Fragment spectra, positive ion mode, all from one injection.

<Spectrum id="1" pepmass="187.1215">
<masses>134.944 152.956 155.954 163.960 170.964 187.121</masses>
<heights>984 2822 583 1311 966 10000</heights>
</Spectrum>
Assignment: The ion is C10H16N2Na+. Another ion of the same compound would help confirm this. Eluted at 4.3 min.

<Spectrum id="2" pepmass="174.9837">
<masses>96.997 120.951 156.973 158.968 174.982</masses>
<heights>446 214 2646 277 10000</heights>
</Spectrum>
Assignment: Likely inorganic or metal-containing ion. This scan alone may not settle the call. Eluted at 4.3 min.

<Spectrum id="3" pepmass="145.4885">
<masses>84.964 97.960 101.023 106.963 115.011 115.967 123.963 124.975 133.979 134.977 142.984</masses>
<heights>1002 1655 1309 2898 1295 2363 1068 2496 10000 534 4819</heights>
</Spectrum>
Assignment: Likely inorganic or metal-containing ion. Eluted at 4.3 min.

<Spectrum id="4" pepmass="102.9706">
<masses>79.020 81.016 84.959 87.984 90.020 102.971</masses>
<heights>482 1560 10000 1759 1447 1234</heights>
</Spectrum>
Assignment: Likely inorganic or metal-containing ion. This scan alone may not settle the call. Eluted at 4.4 min.

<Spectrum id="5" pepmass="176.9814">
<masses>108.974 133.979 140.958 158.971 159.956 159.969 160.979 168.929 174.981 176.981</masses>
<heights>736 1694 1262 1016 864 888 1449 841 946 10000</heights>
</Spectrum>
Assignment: Likely inorganic or metal-containing ion. This scan alone may not settle the call. Eluted at 4.5 min.

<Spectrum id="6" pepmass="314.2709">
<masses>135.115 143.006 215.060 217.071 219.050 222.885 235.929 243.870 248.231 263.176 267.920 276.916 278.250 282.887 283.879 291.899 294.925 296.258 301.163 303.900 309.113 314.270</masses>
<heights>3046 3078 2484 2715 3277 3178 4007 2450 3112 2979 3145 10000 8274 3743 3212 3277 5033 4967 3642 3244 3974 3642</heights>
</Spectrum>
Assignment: Ion formula probably C18H36NO3+. This scan alone may not settle the call. Much of the strong signal is not assigned to this ion. Eluted at 4.5 min.

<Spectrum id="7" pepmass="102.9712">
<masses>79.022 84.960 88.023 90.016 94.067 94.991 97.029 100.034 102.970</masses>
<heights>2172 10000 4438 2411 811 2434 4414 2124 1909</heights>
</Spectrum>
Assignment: Likely inorganic or metal-containing ion. This scan alone may not settle the call. Eluted at 4.6 min.

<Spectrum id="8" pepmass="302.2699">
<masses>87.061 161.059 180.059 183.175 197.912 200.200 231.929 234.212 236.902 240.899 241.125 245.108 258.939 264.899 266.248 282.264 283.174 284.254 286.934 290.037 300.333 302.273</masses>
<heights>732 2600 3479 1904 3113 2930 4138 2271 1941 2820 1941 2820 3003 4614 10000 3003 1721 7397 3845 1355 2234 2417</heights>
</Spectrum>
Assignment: Ion formula probably C17H36NO3+. Much of the strong signal is not assigned to this ion. Eluted at 4.6 min.

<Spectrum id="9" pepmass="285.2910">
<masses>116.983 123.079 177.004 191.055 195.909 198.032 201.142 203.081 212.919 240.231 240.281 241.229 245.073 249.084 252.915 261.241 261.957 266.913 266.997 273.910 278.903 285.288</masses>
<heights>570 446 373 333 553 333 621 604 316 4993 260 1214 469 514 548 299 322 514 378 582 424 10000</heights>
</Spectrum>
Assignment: [M+H]+ of C17H36N2O; probably N-[3-(Dimethylamino)propyl]dodecanamide, CCCCCCCCCCCC(=O)NCCCN(C)C or a near isomer. This scan alone may not settle the call. Eluted at 4.7 min.
Fragment ions: 123.079 C8H11O+; 240.231 C15H30NO+; 241.229 C14H29N2O+; 285.288 precursor
Candidates for C17H36N2O [M+H]+, with the chance of each: N-[3-(Dimethylamino)propyl]dodecanamide, CCCCCCCCCCCC(=O)NCCCN(C)C (83%); not listed (17%)

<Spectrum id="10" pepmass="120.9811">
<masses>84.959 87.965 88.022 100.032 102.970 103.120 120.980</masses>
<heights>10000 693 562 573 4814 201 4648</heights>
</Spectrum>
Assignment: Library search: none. Formula: undetermined. Neutral losses: H2O to 102.970, 2 H2O to 84.959. Eluted at 4.7 min.

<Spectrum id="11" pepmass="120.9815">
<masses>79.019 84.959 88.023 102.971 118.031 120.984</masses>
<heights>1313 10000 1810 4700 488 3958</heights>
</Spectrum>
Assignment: Likely inorganic or metal-containing ion. This scan alone may not settle the call. Eluted at 4.8 min.

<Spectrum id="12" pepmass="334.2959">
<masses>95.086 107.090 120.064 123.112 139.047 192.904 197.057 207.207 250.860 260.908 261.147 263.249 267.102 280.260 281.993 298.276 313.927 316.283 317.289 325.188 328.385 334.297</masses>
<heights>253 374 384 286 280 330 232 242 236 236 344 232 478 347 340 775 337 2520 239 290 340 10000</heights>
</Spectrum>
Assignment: Ion formula probably C18H40NO4+. Eluted at 4.8 min.
Fragment ions: 95.086 C7H11+; 120.064 C4H10NO3+; 298.276 C18H36NO2+; 316.283 C18H38NO3+; 334.297 precursor

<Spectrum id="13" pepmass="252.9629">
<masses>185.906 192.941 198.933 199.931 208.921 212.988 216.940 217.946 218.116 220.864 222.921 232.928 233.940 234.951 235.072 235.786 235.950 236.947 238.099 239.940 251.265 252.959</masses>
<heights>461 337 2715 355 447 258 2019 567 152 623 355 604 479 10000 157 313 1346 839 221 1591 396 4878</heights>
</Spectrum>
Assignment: Likely inorganic or metal-containing ion. Eluted at 4.8 min.

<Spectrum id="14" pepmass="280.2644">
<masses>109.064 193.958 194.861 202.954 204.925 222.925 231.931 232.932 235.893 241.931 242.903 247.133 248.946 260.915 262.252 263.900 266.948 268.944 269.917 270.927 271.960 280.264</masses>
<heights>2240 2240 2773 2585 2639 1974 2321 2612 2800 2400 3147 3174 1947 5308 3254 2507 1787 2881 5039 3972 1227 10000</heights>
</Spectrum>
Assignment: Ion formula probably C18H34NO+. This scan alone may not settle the call. Much of the strong signal is not assigned to this ion. Eluted at 4.9 min.

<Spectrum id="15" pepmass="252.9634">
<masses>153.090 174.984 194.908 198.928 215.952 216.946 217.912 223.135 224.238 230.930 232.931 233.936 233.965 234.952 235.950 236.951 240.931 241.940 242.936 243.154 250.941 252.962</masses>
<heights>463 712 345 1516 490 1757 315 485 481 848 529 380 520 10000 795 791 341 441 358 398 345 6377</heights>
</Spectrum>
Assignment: Likely inorganic or metal-containing ion. Eluted at 4.9 min.

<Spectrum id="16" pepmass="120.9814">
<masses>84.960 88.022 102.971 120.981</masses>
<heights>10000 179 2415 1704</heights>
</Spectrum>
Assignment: Likely inorganic or metal-containing ion. This scan alone may not settle the call. Eluted at 4.9 min.

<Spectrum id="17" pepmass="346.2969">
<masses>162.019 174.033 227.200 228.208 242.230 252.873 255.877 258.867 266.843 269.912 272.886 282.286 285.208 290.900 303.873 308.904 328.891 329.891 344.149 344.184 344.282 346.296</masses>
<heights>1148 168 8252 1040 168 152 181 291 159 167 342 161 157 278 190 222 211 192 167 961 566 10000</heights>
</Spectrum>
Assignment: Ion formula probably C19H40NO4+. This scan alone may not settle the call. Eluted at 4.9 min.
Fragment ions: 227.200 C14H27O2+; 346.296 precursor

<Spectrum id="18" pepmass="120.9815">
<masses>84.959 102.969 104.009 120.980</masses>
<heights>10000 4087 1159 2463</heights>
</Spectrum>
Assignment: Likely inorganic or metal-containing ion. This scan alone may not settle the call. Eluted at 4.9 min.

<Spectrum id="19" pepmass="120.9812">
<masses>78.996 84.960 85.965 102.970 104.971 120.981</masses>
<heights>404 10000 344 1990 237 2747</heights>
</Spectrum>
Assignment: Likely inorganic or metal-containing ion. This scan alone may not settle the call. Eluted at 5.0 min.

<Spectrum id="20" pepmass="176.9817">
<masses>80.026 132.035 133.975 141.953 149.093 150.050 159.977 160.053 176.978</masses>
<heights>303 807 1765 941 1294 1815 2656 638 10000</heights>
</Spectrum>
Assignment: Likely inorganic or metal-containing ion. This scan alone may not settle the call. Eluted at 5.0 min.

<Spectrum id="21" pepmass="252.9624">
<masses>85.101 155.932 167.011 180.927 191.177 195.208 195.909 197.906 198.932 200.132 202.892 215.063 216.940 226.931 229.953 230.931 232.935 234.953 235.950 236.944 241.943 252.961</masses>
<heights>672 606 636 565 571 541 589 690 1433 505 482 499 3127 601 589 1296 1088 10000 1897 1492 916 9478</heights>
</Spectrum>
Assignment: Likely inorganic or metal-containing ion. Eluted at 5.0 min.

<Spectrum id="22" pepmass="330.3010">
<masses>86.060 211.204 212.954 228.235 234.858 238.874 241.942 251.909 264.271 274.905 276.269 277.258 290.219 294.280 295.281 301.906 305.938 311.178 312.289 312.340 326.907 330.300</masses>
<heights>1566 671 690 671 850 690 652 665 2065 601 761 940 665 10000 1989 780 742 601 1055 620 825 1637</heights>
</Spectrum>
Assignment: Ion formula probably C19H40NO3+. Eluted at 5.0 min.
Fragment ions: 86.060 C4H8NO+; 211.204 C14H27O+; 228.235 C14H30NO+; 264.271 C18H34N+; 276.269 C19H34N+; 294.280 C19H36NO+; 312.289 C19H38NO2+; 330.300 precursor

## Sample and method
Source: Homo sapiens
Mass spectrometer: maXis
Clinical group: healthy
Method: C18 reverse phase, ESI positive, maXis
Extract: ethanol-water 1:1
Material: facial skin swab
Title: Shiseido skin samples
Tags: skin, beauty products
